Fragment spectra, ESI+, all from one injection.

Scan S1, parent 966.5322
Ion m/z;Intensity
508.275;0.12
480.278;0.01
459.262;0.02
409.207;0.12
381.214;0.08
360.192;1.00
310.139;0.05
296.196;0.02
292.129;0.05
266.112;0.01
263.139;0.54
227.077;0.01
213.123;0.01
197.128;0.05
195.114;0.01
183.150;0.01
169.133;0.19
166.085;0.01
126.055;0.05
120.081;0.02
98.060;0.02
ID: C48H72N9O12+; most likely C48H71N9O12 as [M+H]+. No structure assigned. Estimated probability 0.73. RT = 3.3 min.
Assigned peaks: 126.055 C6H8NO2+; 169.133 C9H17N2O+; 197.128 C10H17N2O2+; 263.139 C14H19N2O3+; 292.129 C14H18N3O4+; 310.139 C14H20N3O5+

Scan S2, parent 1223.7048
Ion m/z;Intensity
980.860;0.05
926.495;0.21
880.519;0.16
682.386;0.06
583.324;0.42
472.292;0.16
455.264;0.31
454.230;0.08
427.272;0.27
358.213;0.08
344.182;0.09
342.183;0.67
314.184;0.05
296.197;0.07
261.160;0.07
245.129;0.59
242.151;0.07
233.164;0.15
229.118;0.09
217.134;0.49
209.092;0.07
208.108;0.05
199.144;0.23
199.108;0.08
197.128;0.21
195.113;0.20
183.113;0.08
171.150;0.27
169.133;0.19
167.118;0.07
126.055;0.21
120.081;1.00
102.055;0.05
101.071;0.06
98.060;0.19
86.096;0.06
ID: Tentative composition C60H95N12O15+. Estimated probability 0.55. RT = 3.3 min.
Assigned peaks: 86.096 C5H12N+; 98.060 C5H8NO+; 101.071 C4H9N2O+; 102.055 C4H8NO2+; 120.081 C8H10N+; 126.055 C6H8NO2+; 167.118 C9H15N2O+; 169.133 C9H17N2O+; 171.150 C9H19N2O+; 183.113 C9H15N2O2+; 195.113 C10H15N2O2+; 197.128 C10H17N2O2+; 199.108 C9H15N2O3+; 199.144 C10H19N2O2+; 208.108 C10H14N3O2+; 209.092 C10H13N2O3+; 217.134 C13H17N2O+; 229.118 C10H17N2O4+; 233.164 C14H21N2O+; 245.129 C14H17N2O2+; 261.160 C15H21N2O2+; 296.197 C15H26N3O3+; 314.184 C14H20N9+; 358.213 C20H28N3O3+

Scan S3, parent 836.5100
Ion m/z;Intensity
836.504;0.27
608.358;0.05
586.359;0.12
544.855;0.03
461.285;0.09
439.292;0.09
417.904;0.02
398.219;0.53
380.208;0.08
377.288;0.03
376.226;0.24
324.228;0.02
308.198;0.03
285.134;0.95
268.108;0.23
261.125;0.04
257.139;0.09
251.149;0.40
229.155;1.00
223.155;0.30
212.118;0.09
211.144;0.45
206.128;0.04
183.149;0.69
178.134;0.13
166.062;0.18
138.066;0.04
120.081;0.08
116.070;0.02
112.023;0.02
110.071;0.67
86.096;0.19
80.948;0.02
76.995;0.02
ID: Small ions: 120.081 C8H10N+, 110.071 C5H8N3+, 86.096 C5H12N+. RT = 3.3 min

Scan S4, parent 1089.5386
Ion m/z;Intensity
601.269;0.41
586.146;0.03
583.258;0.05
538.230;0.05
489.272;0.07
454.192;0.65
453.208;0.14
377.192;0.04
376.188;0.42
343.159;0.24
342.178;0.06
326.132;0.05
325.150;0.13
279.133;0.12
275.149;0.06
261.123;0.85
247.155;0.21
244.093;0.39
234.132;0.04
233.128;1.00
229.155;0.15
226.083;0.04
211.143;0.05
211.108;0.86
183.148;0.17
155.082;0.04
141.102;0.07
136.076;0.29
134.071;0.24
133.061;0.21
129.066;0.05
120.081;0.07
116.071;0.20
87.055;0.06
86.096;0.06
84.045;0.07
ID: Small ions: 141.102 C7H13N2O+, 136.076 C8H10NO+, 134.071 C7H8N3+, 120.081 C8H10N+, 116.071 C5H10NO2+, 87.055 C3H7N2O+, 86.096 C5H12N+, 84.045 C4H6NO+. RT = 3.2 min

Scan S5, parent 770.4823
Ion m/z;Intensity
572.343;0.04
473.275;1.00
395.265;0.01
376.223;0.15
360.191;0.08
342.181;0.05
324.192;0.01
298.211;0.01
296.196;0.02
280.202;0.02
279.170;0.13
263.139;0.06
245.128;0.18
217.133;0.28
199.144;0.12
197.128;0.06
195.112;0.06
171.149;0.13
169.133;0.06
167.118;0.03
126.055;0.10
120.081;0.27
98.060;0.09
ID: C40H64N7O8+; most likely C40H63N7O8 as [M+H]+. No structure assigned. Estimated probability 0.75. RT = 3.3 min.
Assigned peaks: 98.060 C5H8NO+; 120.081 C8H10N+; 126.055 C6H8NO2+; 169.133 C9H17N2O+; 171.149 C9H19N2O+; 195.112 C10H15N2O2+; 197.128 C10H17N2O2+; 199.144 C10H19N2O2+; 217.133 C13H17N2O+; 245.128 C14H17N2O2+; 263.139 C14H19N2O3+; 279.170 C15H23N2O3+; 342.181 C19H24N3O3+; 473.275 C25H37N4O5+
Ranked candidates for C40H63N7O8 [M+H]+: CC(C)CC(NC(=O)C(Cc1ccccc1)NC(=O)C1CCCN1C(=O)C1CCCN1C(=O)C(NC(=O)C(NC(=O)C(N)C(C)C)C(C)C)C(C)C)C(=O)O (in silico): 0.14; none of these: 0.86

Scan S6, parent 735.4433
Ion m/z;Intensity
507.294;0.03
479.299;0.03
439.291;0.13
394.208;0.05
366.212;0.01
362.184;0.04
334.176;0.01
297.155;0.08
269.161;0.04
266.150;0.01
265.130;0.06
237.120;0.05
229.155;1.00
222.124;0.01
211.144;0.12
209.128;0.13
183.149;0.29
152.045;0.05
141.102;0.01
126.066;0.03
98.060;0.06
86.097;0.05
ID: Small ions: 98.060 C5H8NO+. Candidate ion formulas, none certain: C39H63N2O11+ 0.09. RT = 3.2 min

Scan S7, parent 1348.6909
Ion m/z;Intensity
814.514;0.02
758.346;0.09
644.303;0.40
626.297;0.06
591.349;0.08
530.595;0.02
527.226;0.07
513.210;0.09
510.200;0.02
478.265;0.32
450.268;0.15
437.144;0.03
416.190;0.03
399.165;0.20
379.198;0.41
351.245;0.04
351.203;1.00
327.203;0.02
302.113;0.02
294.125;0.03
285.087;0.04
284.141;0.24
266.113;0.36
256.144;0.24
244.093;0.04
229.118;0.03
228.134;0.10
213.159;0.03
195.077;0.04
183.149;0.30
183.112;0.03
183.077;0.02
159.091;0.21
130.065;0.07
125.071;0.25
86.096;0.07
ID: Tentative composition C63H94N15O18+. Estimated probability 0.61. RT = 3.4 min.
Assigned peaks: 86.096 C5H12N+; 125.071 C6H9N2O+; 130.065 C9H8N+; 159.091 C10H11N2+; 183.149 C10H19N2O+; 228.134 C10H18N3O3+; 244.093 C9H14N3O5+; 256.144 C15H18N3O+; 266.113 C12H16N3O4+; 284.141 C18H20O3+•; 285.087 C15H13N2O4+

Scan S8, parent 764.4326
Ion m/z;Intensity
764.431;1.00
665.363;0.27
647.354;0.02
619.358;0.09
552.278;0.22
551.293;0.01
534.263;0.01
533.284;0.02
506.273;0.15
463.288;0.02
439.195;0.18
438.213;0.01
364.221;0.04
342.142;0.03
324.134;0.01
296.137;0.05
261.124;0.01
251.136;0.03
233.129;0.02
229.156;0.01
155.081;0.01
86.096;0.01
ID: Tentatively CCC(C)C(NC(=O)C(NC(=O)C1CCCN1C(=O)C(Cc1ccccc1)NC(=O)C1CCCN1C(=O)CN)C(C)CC)C(=O)NC(C(=O)O)C(C)C or a related isomer (C38H59N7O8, [M+Na]+). Estimated probability 0.52. RT = 3.3 min.
Assigned peaks: 86.096 C5H12N+; 233.129 C13H17N2O2+; 296.137 C15H19N3NaO2+; 324.134 C18H18N3O3+; 764.431 precursor
Ranked candidates for C38H59N7O8 [M+Na]+: CCC(C)C(NC(=O)C(NC(=O)C1CCCN1C(=O)C(Cc1ccccc1)NC(=O)C1CCCN1C(=O)CN)C(C)CC)C(=O)NC(C(=O)O)C(C)C: 0.34; CCC(C)C(NC(=O)C1CCCN1C(=O)C(Cc1ccccc1)NC(=O)C1CCCN1C(=O)CN)C(=O)NC(CC(C)C)C(=O)NC(C(=O)O)C(C)C: 0.16; none of these: 0.50

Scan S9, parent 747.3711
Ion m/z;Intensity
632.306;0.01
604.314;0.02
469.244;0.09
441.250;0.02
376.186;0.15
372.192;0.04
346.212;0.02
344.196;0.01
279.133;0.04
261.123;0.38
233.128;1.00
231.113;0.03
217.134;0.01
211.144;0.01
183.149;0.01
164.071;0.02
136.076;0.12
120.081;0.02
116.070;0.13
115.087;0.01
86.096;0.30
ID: C39H51N6O9+; most likely C39H50N6O9 as [M+H]+. No structure assigned. Estimated probability 0.86. RT = 3.3 min.
Assigned peaks: 86.096 C5H12N+; 116.070 C5H10NO2+; 136.076 C8H10NO+; 233.128 C13H17N2O2+; 261.123 C14H17N2O3+; 279.133 C14H19N2O4+; 372.192 C20H26N3O4+; 376.186 C19H26N3O5+

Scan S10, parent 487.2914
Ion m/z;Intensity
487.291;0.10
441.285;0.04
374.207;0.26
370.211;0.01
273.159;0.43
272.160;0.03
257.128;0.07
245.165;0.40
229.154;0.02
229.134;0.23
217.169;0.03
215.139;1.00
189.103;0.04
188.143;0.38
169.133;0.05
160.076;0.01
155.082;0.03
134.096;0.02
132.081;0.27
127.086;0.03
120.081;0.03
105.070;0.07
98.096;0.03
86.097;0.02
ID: C26H39N4O5+; most likely C26H38N4O5 as [M+H]+. No structure assigned. Estimated probability 0.78. RT = 3.3 min.
Assigned peaks: 105.070 C8H9+; 132.081 C9H10N+; 169.133 C9H17N2O+; 188.143 C13H18N+; 215.139 C10H19N2O3+; 229.134 C14H17N2O+; 245.165 C15H21N2O+; 257.128 C15H17N2O2+; 273.159 C16H21N2O2+; 374.207 C20H28N3O4+; 441.285 C25H37N4O3+ (loss of CH2O2); 487.291 precursor

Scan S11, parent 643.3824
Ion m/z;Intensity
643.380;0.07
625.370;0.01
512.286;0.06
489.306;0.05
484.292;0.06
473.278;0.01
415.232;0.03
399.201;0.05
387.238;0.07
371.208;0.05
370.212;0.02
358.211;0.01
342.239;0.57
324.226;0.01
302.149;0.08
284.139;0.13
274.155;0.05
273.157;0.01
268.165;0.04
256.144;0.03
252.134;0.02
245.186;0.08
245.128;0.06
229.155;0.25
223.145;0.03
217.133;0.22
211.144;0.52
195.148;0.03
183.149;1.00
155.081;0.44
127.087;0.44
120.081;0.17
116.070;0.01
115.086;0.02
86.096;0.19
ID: Tentatively CCC(C)C(NC(=O)C1CCCN1C(=O)C(Cc1ccccc1)NC(=O)C1CCCN1C(=O)CN)C(=O)NC(CC(C)C)C(=O)O or a related isomer (C33H50N6O7, [M+H]+). Estimated probability 0.51. RT = 3.2 min.
Assigned peaks: 86.096 C5H12N+; 120.081 C8H10N+; 127.087 C6H11N2O+; 155.081 C7H11N2O2+; 183.149 C10H19N2O+; 211.144 C11H19N2O2+; 217.133 C13H17N2O+; 229.155 C11H21N2O3+; 245.128 C14H17N2O2+; 245.186 C12H25N2O3+; 268.165 C13H22N3O3+; 274.155 C15H20N3O2+; 284.139 C16H18N3O2+; 302.149 C16H20N3O3+; 342.239 C17H32N3O4+; 399.201 C21H27N4O4+; 484.292 C26H38N5O4+; 489.306 C26H41N4O5+; 512.286 C27H38N5O5+; 643.380 precursor
Ranked candidates for C33H50N6O7 [M+H]+: CCC(C)C(NC(=O)C(NC(=O)C1CCCN1C(=O)C(Cc1ccccc1)NC(=O)C1CCCN1C(=O)CN)C(C)CC)C(=O)O: 0.20; CCC(C)C(NC(=O)C1CCCN1C(=O)C(Cc1ccccc1)NC(=O)C1CCCN1C(=O)CN)C(=O)NC(CC(C)C)C(=O)O: 0.08; none of these: 0.72

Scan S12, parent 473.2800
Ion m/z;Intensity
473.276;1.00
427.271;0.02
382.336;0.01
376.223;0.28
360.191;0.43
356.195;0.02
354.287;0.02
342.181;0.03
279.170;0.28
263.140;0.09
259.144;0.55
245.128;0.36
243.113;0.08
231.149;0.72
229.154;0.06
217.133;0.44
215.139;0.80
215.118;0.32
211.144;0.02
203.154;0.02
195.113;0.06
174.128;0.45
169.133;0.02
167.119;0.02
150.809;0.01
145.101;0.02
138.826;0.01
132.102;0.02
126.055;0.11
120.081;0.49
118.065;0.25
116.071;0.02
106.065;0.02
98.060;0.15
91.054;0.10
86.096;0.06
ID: Candidate ion formulas, none certain: C30H37N2O3+ 0.84. If right, neutral C30H36N2O3, [M+H]+. If C30H37N2O3+: fragment formulas: 279.170 C15H23N2O3+, 263.140 C14H19N2O3+, 259.144 C15H19N2O2+, 245.128 C14H17N2O2+, 243.113 C14H15N2O2+, 231.149 C14H19N2O+, 229.154 C11H21N2O3+, 217.133 C13H17N2O+, 215.139 C10H19N2O3+, 215.118 C13H15N2O+, 195.113 C10H15N2O2+, 174.128 C12H16N+, 126.055 C6H8NO2+, 120.081 C8H10N+, 118.065 C8H8N+, 98.060 C5H8NO+, 91.054 C7H7+, 86.096 C5H12N+. RT = 3.2 min

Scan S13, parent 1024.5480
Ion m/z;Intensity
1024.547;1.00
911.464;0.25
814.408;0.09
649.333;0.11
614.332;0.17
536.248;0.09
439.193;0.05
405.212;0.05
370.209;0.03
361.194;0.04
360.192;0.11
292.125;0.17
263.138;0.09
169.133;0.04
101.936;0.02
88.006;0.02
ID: C52H75N9NaO11+; most likely C52H75N9O11 as [M+Na]+. No structure assigned. Estimated probability 0.70. RT = 3.3 min.
Assigned peaks: 169.133 C9H17N2O+; 263.138 C14H19N2O3+; 1024.547 precursor

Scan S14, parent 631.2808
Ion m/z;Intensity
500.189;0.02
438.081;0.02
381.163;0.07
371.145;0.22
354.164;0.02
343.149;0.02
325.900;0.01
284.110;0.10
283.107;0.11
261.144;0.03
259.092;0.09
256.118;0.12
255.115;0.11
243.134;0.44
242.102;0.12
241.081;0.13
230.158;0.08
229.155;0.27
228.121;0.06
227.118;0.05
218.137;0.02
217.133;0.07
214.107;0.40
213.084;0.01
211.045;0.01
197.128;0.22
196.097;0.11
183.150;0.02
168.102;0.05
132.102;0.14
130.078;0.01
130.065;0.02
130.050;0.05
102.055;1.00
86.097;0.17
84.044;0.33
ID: C27H43N4O13+; most likely C27H42N4O13 as [M+H]+. No structure assigned. Estimated probability 0.83. RT = 3.2 min.
Assigned peaks: 84.044 C4H6NO+; 86.097 C5H12N+; 102.055 C4H8NO2+; 130.050 C5H8NO3+; 132.102 C6H14NO2+; 168.102 C9H14NO2+; 196.097 C10H14NO3+; 197.128 C10H17N2O2+; 214.107 C10H16NO4+; 217.133 C13H17N2O+; 227.118 C14H15N2O+; 229.155 C11H21N2O3+; 241.081 C10H13N2O5+; 242.102 C11H16NO5+; 243.134 C11H19N2O4+; 256.118 C12H18NO5+; 259.092 C10H15N2O6+; 283.107 C16H15N2O3+; 371.145 C16H23N2O8+
Ranked candidates for C27H42N4O13 [M+H]+: CC(C)CC(NC(=O)C(CCC(=O)O)NC(=O)C(CCC(=O)O)NC(=O)C(CC(C)C)NC(=O)C(=O)CCC(=O)O)C(=O)O (in silico): 0.10; CCC(C)C(NC(=O)C(CCC(=O)O)NC(=O)C(CCC(=O)O)NC(=O)C(CC(C)C)NC(=O)C(=O)CCC(=O)O)C(=O)O (in silico): 0.03; none of these: 0.87

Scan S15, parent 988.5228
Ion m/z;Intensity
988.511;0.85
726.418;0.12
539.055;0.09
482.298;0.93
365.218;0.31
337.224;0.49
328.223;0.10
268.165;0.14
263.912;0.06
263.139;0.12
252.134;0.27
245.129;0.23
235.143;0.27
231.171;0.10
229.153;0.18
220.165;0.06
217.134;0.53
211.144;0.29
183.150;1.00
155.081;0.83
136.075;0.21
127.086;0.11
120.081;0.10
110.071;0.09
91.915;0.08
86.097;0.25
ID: Small ions: 155.081 C7H11N2O2+, 127.086 C6H11N2O+, 120.081 C8H10N+, 86.097 C5H12N+. RT = 3.3 min

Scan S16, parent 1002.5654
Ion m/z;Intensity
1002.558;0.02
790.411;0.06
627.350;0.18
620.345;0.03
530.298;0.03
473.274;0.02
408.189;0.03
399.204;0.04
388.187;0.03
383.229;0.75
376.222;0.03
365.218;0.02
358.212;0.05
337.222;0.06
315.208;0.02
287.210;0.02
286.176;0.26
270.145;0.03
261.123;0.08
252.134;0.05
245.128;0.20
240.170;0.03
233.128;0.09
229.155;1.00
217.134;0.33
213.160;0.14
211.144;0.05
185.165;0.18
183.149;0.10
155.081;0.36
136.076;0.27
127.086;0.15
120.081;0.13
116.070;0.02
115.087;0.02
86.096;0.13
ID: C52H76N9O11+; most likely C52H75N9O11 as [M+H]+. No structure assigned. Estimated probability 0.82. RT = 3.3 min.
Assigned peaks: 86.096 C5H12N+; 120.081 C8H10N+; 127.086 C6H11N2O+; 136.076 C8H10NO+; 155.081 C7H11N2O2+; 183.149 C10H19N2O+; 185.165 C10H21N2O+; 211.144 C11H19N2O2+; 213.160 C11H21N2O2+; 217.134 C13H17N2O+; 229.155 C11H21N2O3+; 233.128 C13H17N2O2+; 245.128 C14H17N2O2+; 252.134 C12H18N3O3+; 261.123 C14H17N2O3+; 286.176 C13H24N3O4+; 358.212 C20H28N3O3+; 1002.558 precursor

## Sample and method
Sample origin: Bacillus cereus
Mass spectrometer: Q Exactive
Preparation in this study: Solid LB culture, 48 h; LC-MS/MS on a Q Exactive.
Sample metadata: genotype: cesD mutant; time: 48 h; medium: LB agar; strain: AH187
Dataset: Baccereus
